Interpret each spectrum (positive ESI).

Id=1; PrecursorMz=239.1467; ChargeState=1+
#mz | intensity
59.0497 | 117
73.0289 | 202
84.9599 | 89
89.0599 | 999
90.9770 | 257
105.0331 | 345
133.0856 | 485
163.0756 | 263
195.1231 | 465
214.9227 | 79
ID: By mass alone: 59.0497 C3H7O+. RT 8.4 min.

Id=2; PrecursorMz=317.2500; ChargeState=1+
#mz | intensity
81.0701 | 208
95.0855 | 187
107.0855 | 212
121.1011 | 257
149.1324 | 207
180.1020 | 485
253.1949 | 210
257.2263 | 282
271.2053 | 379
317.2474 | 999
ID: Composition C21H33O2+; not identified further. This scan alone may not settle the call. RT 4.3 min.
Candidates, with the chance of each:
  5beta-pregnan-3,20-dione, CC(=O)C1CCC2C3CCC4CC(=O)CCC4(C)C3CCC12C as [M+H]+ 30%
  CC(=O)C1(O)CCC2C3CCC4CC(O)CCC4(C)C3CCC21C as [M+H-H2O]+ 9%
  CC(=O)C1CCC2C3CC(=O)C4CCCCC4(C)C3CCC12C as [M+H]+ 4%
  other 57%
Peaks:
  81.0701 C6H9+
  95.0855 C7H11+
  107.0855 C8H11+
  121.1011 C9H13+
  149.1324 C11H17+
  253.1949 C19H25+ (C2H8O2 lost)
  257.2263 C19H29+ (C2H4O2 lost)
  271.2053 C19H27O+ (C2H6O lost)
  317.2474 C21H33O2+ (precursor)

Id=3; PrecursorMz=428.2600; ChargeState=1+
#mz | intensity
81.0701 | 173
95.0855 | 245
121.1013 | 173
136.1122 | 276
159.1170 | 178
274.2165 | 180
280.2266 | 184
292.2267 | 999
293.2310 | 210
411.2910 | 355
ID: By mass alone: 159.1170 C12H15+, 136.1122 C9H14N+, 121.1013 C9H13+, 95.0855 C7H11+, 81.0701 C6H9+. RT 4.0 min.

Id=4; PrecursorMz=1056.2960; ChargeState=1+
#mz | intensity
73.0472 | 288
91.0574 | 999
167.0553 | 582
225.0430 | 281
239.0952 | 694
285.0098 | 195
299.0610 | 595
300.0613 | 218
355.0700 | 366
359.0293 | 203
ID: Reads as siloxane background ion. RT 7.0 min.

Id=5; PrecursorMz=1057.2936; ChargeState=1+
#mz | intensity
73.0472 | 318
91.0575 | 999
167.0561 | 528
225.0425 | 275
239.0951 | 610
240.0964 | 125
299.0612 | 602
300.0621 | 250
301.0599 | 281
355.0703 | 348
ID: Reads as siloxane background ion. RT 6.3 min.

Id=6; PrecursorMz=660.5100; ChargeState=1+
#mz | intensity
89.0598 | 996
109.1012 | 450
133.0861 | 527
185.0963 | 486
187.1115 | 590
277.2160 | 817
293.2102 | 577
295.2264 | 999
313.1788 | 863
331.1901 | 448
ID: By mass alone: 109.1012 C8H13+, 89.0598 C4H9O2+. Often a marker: 89.0598 (polyethylene glycol unit); isomers are possible. RT 5.2 min.

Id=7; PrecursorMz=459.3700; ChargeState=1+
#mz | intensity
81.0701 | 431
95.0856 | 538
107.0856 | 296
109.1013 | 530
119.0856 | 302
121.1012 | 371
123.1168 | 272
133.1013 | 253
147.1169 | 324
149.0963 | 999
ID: By mass alone: 147.1169 C11H15+, 133.1013 C10H13+, 123.1168 C9H15+, 121.1012 C9H13+, 119.0856 C9H11+, 109.1013 C8H13+, 107.0856 C8H11+, 95.0856 C7H11+, 81.0701 C6H9+. Tentative formulas, best first: C26H51O6+ 0.18; C27H47N4O2+ 0.16. RT 5.0 min.

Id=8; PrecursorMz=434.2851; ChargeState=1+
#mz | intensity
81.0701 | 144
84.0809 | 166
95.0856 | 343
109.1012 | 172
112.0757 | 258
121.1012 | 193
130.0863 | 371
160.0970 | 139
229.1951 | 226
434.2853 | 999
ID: By mass alone: 121.1012 C9H13+, 109.1012 C8H13+, 95.0856 C7H11+, 84.0809 C5H10N+, 81.0701 C6H9+. Often a marker: 84.0809 (lysine or pipecolate immonium); isomers are possible. RT 3.7 min.

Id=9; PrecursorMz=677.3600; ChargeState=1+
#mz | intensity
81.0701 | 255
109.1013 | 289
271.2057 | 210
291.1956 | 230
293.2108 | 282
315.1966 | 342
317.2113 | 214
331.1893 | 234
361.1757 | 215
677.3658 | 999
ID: By mass alone: 109.1013 C8H13+, 81.0701 C6H9+. Tentative formulas, best first: C40H54O7P+ 0.11. RT 5.1 min.

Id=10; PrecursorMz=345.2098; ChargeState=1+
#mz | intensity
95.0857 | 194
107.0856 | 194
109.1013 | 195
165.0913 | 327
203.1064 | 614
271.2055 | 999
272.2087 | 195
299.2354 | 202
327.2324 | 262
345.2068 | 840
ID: By mass alone: 109.1013 C8H13+, 107.0856 C8H11+, 95.0857 C7H11+. RT 4.1 min.

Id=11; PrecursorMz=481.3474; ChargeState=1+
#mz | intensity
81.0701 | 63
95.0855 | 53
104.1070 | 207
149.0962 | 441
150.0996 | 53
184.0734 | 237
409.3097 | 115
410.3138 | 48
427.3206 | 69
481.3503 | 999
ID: By mass alone: 104.1070 C5H14NO+, 95.0855 C7H11+, 81.0701 C6H9+. Often a marker: 104.1070 (choline); isomers are possible. RT 5.0 min.

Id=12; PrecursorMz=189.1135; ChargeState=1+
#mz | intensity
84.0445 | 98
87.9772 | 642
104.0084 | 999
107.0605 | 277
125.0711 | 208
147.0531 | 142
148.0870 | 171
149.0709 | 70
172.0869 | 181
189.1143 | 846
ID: Ion formula probably C10H13N4+. Some main peaks are unassigned, so the spectrum may be mixed. RT 7.5 min.

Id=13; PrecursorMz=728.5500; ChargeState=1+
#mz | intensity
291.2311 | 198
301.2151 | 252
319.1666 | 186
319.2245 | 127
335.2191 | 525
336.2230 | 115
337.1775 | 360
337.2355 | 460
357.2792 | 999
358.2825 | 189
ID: No annotation. RT 4.9 min.

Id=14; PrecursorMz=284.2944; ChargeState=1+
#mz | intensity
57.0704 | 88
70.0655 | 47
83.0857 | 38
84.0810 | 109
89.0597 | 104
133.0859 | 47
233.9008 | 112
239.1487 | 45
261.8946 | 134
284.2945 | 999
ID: Composition C18H38NO+; not identified further. May be an in-source fragment. RT 6.1 min.

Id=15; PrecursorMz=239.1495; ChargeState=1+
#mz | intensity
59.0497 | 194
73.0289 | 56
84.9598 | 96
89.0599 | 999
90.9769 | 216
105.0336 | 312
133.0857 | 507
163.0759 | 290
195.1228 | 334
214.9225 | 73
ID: [M+H]+ of C10H22O6; best candidate, uncertain: pentaethylene glycol, OCCOCCOCCOCCOCCO. RT 8.2 min.
Candidates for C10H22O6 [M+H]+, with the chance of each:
  pentaethylene glycol, OCCOCCOCCOCCOCCO 70%
  other 30%
Peaks:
  59.0497 C3H7O+
  73.0289 C3H5O2+
  89.0599 C4H9O2+
  105.0336 C7H5O+
  133.0857 C6H13O3+
  195.1228 C8H19O5+ (C2H4O lost)

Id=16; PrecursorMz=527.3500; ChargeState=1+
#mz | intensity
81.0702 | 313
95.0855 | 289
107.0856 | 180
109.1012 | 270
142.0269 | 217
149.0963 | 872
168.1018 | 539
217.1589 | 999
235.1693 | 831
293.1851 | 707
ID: By mass alone: 109.1012 C8H13+, 107.0856 C8H11+, 95.0855 C7H11+, 81.0702 C6H9+. Tentative formulas, best first: C28H51N2O5S+ 0.16. RT 4.9 min.

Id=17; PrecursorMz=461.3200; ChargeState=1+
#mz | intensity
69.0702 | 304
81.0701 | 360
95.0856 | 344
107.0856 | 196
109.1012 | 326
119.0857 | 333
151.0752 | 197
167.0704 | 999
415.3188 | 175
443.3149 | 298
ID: By mass alone: 119.0857 C9H11+, 109.1012 C8H13+, 107.0856 C8H11+, 95.0856 C7H11+, 81.0701 C6H9+, 69.0702 C5H9+. RT 6.0 min.

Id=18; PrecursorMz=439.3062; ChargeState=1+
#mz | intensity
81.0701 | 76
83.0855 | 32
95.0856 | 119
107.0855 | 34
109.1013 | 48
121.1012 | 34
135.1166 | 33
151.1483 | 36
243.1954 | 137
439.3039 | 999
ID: Ion formula probably C25H43O6+. RT 4.3 min.
Peaks:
  81.0701 C6H9+
  83.0855 C6H11+
  95.0856 C7H11+
  107.0855 C8H11+
  109.1013 C8H13+
  121.1012 C9H13+
  135.1166 C10H15+
  151.1483 C11H19+
  243.1954 C14H27O3+
  439.3039 C25H43O6+ (precursor)

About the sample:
Species: Rattus norvegicus
Acquired on: Q Exactive
Material: feces
Study: ONR RatStudy
MassIVE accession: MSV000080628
